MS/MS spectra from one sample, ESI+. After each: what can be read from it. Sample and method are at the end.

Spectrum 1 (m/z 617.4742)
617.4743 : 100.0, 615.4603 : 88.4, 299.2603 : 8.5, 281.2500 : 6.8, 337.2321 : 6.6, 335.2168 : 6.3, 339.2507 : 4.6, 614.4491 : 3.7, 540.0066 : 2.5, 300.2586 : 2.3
C36H66NaO6+; most likely C36H66O6 as [M+Na]+. No structure assigned. Elutes at 339 s.

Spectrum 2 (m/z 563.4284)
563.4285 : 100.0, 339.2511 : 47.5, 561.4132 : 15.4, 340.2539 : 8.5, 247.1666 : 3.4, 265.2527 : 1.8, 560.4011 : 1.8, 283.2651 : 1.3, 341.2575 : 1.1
Ion formula probably C32H60NaO6+. Elutes at 329 s.
Assigned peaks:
  563.4285: precursor
  247.1666: C14H24NaO2+

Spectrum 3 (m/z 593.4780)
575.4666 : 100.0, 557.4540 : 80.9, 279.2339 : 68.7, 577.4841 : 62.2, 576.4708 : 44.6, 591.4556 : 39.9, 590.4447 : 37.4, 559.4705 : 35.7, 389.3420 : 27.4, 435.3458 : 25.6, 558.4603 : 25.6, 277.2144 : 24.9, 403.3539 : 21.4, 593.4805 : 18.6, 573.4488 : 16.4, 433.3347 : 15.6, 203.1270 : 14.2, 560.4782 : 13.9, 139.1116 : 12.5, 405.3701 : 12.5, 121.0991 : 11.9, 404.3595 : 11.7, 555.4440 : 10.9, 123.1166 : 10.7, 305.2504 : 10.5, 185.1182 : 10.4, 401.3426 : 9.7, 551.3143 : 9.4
Ion formula probably C36H65O6+. Elutes at 333 s.
Assigned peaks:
  593.4805: precursor
  575.4666: C36H63O5+ (loss of H2O)
  557.4540: C36H61O4+ (loss of 2 H2O)
  435.3458: C27H47O4+
  405.3701: C27H49O2+
  403.3539: C27H47O2+
  389.3420: C26H45O2+
  277.2144: C18H29O2+
  203.1270: C10H19O4+
  139.1116: C9H15O+
  123.1166: C9H15+

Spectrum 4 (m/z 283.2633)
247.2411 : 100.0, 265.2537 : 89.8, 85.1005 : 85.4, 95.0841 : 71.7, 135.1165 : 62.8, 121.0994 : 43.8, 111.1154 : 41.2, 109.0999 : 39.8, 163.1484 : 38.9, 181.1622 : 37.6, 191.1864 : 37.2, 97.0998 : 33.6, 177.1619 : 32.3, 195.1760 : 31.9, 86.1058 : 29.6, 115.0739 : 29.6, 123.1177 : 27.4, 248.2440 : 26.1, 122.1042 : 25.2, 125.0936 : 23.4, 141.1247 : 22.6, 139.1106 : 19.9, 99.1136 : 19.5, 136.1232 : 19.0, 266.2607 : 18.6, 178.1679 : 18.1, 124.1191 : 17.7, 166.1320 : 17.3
Ion formula C18H35O2+; adduct and structure open. Elutes at 329 s.

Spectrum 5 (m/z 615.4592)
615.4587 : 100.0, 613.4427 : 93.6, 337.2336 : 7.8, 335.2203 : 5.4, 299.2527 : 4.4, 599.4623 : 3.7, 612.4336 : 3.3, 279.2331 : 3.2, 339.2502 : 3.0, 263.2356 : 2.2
C36H64NaO6+; most likely C36H64O6 as [M+Na]+. No structure assigned. Elutes at 330 s.

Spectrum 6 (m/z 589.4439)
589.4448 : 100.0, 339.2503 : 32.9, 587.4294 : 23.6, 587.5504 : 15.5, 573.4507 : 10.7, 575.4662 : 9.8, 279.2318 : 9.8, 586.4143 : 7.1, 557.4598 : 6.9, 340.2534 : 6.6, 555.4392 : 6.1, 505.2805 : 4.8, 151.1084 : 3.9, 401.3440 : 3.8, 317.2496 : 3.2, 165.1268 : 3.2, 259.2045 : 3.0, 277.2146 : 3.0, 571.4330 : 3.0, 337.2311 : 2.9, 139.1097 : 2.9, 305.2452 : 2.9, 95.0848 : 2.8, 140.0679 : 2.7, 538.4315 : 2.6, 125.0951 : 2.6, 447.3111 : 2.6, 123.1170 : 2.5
Fragments with one fitting formula: 123.1170 C9H15+, 95.0848 C7H11+. No formula scored well. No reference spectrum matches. Elutes at 330 s.

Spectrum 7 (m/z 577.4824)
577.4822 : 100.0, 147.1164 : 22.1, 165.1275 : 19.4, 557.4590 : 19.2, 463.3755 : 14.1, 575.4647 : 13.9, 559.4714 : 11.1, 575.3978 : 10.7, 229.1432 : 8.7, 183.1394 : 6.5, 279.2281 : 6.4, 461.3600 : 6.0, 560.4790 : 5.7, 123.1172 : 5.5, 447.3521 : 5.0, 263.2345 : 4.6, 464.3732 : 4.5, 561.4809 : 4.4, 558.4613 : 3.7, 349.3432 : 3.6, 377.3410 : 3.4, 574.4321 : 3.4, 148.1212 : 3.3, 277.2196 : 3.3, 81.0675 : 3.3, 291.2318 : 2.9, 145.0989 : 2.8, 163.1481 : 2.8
Ion formula probably C36H65O5+. Elutes at 331 s.

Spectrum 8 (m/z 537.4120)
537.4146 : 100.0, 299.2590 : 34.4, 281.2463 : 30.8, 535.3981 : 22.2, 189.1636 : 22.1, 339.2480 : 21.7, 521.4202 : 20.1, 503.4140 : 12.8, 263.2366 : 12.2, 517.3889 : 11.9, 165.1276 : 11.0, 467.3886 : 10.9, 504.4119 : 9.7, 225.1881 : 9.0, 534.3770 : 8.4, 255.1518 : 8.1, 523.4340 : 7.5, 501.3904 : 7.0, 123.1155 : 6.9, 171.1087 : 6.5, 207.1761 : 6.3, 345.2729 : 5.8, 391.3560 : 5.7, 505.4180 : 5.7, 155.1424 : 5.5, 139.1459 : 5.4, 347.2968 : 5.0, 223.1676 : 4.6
Ion formula probably C30H58NaO6+. This ion alone may not settle the call. Elutes at 327 s.

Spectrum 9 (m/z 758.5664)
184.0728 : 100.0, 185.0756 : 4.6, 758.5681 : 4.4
Tentatively the lipid PC 34:2 (C42H80NO8P, [M+H]+). Elutes at 336 s.
Assigned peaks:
  758.5681: precursor
  184.0728: C5H15NO4P+

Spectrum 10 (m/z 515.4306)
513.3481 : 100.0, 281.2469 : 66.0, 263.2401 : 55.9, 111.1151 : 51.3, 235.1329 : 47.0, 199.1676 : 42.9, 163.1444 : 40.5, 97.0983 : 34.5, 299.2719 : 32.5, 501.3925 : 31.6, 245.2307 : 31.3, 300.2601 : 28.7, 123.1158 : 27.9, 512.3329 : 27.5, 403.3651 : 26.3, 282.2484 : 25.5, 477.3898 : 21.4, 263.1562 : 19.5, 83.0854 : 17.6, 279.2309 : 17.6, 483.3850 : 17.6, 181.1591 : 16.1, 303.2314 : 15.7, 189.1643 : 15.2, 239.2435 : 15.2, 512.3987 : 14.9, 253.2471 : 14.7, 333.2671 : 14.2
Ion formula C30H59O6+; adduct and structure open. A better scan would help confirm this. Much of the strong signal is not assigned to this ion. Elutes at 327 s.

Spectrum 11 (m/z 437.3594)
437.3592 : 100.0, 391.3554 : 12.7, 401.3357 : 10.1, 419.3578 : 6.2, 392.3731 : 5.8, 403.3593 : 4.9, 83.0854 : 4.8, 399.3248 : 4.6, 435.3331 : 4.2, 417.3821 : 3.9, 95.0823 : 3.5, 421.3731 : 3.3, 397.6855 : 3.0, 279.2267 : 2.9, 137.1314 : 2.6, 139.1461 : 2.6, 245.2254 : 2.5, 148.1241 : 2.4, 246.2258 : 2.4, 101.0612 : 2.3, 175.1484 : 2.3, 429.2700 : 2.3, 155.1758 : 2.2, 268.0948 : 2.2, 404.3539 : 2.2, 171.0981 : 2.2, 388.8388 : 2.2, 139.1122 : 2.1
Ion formula probably C25H50NaO4+. Elutes at 338 s.

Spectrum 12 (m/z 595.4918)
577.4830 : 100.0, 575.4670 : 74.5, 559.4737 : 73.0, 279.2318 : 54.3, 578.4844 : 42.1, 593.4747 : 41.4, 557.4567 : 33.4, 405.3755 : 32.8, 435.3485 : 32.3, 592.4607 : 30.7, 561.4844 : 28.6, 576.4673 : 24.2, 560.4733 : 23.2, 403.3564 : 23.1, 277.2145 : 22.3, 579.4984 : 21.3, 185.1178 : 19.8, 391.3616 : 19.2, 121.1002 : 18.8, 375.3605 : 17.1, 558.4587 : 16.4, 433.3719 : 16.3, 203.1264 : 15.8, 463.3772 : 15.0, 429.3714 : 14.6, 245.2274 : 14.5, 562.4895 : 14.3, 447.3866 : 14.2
Ion formula probably C36H67O6+. A better scan would help confirm this. Elutes at 338 s.

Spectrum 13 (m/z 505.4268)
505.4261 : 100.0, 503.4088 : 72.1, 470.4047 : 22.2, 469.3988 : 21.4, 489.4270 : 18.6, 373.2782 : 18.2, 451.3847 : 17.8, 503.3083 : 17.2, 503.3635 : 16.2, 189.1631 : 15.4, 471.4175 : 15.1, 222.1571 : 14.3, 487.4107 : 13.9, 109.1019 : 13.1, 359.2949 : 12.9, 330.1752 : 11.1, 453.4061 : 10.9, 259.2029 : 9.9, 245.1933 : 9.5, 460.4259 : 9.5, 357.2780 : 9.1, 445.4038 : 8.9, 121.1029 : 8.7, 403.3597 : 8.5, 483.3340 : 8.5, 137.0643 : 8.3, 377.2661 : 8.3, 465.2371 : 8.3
Mass differences fit C2H4O2 to 445.4038. No formula scored well. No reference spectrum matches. Elutes at 335 s.

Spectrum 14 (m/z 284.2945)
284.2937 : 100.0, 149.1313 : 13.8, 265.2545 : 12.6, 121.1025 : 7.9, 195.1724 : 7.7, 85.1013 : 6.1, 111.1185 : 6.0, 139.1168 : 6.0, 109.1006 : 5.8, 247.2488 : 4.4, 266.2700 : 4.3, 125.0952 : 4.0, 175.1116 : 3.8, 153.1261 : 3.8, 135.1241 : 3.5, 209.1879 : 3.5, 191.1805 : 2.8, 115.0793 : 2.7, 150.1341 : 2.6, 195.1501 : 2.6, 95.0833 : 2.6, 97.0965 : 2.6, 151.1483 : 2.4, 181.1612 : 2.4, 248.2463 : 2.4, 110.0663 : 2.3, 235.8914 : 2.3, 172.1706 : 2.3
Ion formula probably C18H38NO+. Elutes at 331 s.

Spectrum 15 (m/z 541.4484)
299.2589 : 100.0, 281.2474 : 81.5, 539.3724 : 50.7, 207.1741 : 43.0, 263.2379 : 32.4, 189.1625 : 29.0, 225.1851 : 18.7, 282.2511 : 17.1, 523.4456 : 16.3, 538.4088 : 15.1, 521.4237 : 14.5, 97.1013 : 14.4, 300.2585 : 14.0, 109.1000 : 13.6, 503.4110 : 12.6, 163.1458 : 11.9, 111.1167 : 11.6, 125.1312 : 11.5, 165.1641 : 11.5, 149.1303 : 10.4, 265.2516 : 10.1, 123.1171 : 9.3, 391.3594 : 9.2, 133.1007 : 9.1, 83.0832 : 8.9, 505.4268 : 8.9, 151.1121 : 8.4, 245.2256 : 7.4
C32H61O6+; most likely C32H60O6 as [M+H]+. No structure assigned. Elutes at 328 s.
Assigned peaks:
  299.2589: C18H35O3+
  281.2474: C18H33O2+
  265.2516: C18H33O+
  245.2256: C18H29+
  225.1851: C14H25O2+
  207.1741: C14H23O+
  189.1625: C14H21+
  165.1641: C12H21+
  151.1121: C10H15O+
  133.1007: C10H13+
  125.1312: C9H17+
  123.1171: C9H15+
  111.1167: C8H15+
  109.1000: C8H13+
  97.1013: C7H13+

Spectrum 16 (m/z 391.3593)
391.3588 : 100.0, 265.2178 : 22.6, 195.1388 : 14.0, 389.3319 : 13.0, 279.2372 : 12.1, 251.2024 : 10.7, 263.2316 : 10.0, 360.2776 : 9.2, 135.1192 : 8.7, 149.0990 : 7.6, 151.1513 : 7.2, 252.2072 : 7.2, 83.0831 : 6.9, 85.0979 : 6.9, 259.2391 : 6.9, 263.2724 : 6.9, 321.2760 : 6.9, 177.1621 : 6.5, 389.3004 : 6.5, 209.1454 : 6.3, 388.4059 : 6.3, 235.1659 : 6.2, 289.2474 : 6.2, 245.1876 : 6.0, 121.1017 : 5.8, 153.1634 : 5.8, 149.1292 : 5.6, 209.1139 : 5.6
Fragments with one fitting formula: 153.1634 C11H21+, 121.1017 C9H13+. No formula scored well. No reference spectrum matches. Elutes at 337 s.

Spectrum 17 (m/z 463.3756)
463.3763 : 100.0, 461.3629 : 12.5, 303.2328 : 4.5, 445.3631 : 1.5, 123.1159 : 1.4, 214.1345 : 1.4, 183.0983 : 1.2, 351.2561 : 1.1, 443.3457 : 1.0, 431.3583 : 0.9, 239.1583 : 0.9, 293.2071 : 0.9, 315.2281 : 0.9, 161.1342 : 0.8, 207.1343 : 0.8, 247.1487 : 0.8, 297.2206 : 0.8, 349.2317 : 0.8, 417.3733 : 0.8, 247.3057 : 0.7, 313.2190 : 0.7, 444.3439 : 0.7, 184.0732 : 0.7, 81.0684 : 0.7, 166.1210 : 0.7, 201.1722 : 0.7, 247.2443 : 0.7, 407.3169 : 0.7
Ion formula probably C29H51O4+. A better scan would help confirm this. Elutes at 329 s.

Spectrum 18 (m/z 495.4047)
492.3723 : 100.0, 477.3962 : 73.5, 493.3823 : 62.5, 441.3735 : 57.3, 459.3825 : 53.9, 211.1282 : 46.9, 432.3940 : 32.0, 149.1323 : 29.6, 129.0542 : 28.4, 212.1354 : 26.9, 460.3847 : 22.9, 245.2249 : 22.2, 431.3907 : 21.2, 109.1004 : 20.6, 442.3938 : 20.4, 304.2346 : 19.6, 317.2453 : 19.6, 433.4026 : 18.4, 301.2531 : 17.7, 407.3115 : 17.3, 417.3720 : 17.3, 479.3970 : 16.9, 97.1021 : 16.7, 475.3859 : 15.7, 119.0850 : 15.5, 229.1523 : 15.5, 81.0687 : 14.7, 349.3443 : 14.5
Ion formula probably C30H55O5+. Elutes at 330 s.

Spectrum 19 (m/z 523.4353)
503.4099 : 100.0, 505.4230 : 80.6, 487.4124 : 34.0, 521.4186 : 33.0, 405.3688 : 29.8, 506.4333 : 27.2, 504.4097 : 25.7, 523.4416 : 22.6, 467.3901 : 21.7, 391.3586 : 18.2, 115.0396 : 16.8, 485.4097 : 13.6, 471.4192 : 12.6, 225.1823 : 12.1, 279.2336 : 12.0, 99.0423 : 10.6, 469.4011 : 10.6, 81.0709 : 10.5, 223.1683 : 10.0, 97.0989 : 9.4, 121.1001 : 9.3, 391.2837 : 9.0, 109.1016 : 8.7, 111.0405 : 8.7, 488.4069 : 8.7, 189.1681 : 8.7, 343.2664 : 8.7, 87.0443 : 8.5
Ion formula probably C32H59O5+. This ion alone may not settle the call. Elutes at 337 s.

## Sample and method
Organism: Homo sapiens
Mass spectrometer: maXis
Preparation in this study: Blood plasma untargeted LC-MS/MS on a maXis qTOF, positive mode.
Sample: time: 000 min after dosing; clinical group: before antibiotics; method: LC-MS/MS positive mode maXis; treatment: probe drugs (omeprazole, dextromethorphan, caffeine, midazolam); material: blood plasma
Title: INN - Drug Metabolism Blood
